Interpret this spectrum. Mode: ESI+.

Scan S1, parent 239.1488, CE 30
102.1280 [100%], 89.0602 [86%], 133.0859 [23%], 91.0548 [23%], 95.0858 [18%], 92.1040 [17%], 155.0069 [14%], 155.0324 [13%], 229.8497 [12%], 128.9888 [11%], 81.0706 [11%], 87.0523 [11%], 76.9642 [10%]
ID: Composition C10H23O6+; not identified further. The spectrum may be mixed. Retention 4.4 min.

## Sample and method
Species: Homo sapiens
Acquired on: Thermo Q Exactive Orbitrap
Sample metadata: extract: MeOH:MeCN:H2O (5:3:2); method: lipidomics, positive mode; material: cultured CD34+-derived reticulocytes
Study: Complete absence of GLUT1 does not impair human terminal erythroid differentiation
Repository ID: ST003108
